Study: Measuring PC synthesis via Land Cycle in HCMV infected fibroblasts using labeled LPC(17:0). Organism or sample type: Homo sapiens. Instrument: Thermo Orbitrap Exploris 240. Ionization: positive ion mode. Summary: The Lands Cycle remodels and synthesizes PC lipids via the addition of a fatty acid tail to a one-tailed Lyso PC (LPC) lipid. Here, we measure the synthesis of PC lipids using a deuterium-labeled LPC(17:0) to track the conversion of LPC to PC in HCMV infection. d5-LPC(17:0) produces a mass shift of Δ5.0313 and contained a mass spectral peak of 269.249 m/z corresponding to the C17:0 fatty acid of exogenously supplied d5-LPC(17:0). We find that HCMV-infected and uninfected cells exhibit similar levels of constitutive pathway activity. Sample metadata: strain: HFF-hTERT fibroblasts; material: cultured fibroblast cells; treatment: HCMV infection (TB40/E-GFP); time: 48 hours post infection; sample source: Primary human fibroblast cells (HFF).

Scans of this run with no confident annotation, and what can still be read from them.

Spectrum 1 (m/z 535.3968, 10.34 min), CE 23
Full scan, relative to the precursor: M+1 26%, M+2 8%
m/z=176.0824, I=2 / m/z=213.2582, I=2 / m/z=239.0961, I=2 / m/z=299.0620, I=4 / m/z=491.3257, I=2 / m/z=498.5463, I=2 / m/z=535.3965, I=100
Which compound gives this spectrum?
Tentative composition C30H56NaO6+. Another ion of the same compound would help confirm this.

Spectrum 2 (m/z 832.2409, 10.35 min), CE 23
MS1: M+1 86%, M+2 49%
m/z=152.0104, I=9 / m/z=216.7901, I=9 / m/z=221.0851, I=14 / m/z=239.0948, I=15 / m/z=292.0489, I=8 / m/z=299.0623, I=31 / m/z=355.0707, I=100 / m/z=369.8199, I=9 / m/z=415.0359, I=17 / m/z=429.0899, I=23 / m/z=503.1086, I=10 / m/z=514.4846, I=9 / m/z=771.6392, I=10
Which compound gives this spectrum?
Reads as siloxane background ion.

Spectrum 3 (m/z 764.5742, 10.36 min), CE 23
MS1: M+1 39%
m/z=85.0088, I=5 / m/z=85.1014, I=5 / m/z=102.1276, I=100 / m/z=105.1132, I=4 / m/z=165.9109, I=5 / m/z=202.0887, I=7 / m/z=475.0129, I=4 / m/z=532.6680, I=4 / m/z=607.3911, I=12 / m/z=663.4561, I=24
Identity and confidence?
No confident formula. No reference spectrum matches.

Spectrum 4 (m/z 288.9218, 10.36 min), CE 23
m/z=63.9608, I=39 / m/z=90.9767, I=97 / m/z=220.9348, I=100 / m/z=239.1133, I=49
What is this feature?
Reads as inorganic or metal-containing ion.

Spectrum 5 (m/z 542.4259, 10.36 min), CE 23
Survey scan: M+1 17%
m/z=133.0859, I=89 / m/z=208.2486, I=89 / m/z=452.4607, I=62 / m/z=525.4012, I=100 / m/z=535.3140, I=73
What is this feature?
Ion formula C27H60NO9+; adduct and structure open. This scan alone may not settle the call. Much of the strong signal is not assigned to this ion.

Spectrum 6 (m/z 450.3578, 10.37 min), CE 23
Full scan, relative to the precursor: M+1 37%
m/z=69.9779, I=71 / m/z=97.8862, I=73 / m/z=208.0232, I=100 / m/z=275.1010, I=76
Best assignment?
Tentative composition C27H48NO4+. This scan alone may not settle the call. Much of the strong signal is not assigned to this ion.

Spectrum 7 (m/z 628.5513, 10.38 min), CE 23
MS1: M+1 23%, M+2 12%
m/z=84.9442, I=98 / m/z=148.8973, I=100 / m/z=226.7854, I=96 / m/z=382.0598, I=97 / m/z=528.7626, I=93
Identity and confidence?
Reads as inorganic or metal-containing ion.

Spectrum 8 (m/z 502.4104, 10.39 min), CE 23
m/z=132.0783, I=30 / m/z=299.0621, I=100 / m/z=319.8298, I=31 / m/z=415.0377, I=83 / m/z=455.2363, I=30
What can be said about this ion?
Reads as siloxane background ion. This scan alone may not settle the call. The spectrum may be mixed.

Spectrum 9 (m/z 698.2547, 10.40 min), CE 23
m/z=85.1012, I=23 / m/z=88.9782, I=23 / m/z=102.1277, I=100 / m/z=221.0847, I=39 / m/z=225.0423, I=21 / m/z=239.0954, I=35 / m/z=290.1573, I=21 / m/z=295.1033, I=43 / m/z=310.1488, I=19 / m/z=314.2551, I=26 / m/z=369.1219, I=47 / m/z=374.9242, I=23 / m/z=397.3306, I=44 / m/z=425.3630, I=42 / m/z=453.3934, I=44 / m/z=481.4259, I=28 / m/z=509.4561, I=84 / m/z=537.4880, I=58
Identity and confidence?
No confident formula. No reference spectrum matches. The spectrum may be mixed.

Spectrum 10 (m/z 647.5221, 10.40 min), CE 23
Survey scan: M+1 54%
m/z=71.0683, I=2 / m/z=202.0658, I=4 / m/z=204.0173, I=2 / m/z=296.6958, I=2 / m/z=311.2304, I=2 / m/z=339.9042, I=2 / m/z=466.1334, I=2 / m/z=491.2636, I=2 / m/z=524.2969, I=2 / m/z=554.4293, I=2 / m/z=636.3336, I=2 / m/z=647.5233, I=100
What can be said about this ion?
Ion formula C38H72NaO6+; adduct and structure open. Another ion of the same compound would help confirm this.

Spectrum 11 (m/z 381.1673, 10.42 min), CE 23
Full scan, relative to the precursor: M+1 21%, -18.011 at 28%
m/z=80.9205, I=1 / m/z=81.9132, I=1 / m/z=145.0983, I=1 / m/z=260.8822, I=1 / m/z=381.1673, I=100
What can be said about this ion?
Tentative composition C21H26NaO5+. Another ion of the same compound would help confirm this.

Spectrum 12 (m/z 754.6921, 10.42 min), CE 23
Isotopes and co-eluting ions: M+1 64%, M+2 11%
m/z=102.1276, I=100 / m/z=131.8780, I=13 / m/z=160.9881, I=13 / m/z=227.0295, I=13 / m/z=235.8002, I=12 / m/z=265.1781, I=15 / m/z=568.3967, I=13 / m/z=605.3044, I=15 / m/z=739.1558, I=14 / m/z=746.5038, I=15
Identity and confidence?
Tentative composition C46H92NO6+.

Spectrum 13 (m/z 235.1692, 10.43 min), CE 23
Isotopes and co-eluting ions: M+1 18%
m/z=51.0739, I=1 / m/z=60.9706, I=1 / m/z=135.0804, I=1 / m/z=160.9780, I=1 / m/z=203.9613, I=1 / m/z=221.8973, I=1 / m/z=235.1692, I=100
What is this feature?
Ion formula C15H23O2+; adduct and structure open. This scan alone may not settle the call.

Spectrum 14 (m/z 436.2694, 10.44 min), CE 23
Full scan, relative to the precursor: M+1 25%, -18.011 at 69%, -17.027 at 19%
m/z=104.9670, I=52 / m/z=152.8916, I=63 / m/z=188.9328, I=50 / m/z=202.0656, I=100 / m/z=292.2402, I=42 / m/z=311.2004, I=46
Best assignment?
Tentative composition C24H38NO6+. This scan alone may not settle the call.
Peaks: 202.0656 C15H8N+; 292.2402 C19H32O2+•; 311.2004 C21H27O2+

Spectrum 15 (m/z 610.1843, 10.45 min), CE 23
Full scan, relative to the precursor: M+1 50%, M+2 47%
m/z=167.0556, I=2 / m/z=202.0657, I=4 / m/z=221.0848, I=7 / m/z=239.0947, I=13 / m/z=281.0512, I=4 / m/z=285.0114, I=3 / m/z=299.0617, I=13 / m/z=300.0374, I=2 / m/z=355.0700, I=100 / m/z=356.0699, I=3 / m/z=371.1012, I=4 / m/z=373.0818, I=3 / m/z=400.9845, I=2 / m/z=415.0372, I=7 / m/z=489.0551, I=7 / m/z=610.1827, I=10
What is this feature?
Reads as siloxane background ion.

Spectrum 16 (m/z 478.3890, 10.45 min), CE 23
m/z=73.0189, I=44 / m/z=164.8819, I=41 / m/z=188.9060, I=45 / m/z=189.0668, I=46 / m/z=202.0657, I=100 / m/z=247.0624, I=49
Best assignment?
Tentative composition C29H52NO4+. This scan alone may not settle the call. Much of the strong signal is not assigned to this ion. The spectrum may be mixed.

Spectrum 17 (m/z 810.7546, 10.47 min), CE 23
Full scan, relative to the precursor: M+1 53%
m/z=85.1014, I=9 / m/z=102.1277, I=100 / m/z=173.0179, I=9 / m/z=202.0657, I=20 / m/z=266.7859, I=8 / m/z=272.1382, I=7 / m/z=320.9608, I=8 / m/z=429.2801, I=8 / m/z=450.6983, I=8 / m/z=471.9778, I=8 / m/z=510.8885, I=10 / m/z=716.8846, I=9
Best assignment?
Tentative composition C50H100NO6+.
Peaks: 85.1014 C6H13+

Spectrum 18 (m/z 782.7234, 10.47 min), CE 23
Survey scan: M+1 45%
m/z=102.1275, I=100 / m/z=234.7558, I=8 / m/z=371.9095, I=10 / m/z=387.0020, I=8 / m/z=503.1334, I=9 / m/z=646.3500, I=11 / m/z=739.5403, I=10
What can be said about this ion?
Tentative composition C48H96NO6+.

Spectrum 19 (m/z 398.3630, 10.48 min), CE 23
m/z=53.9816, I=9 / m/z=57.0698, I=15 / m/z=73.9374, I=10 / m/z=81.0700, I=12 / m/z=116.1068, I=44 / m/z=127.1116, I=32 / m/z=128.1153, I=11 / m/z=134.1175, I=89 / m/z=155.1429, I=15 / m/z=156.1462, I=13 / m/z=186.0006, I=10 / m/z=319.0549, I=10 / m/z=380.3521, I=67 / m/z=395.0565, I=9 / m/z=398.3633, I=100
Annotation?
A weak lead: FA 18:1 amide of diisopropanolamine, C24H47NO3, [M+H]+. The spectrum may be mixed.
Peaks: 57.0698 C4H9+; 81.0700 C6H9+; 116.1068 C6H14NO+; 127.1116 C8H15O+; 134.1175 C6H16NO2+; 155.1429 C10H19O+; 380.3521 C24H46NO2+ (loss of H2O); 398.3633 C24H48NO3+ precursor
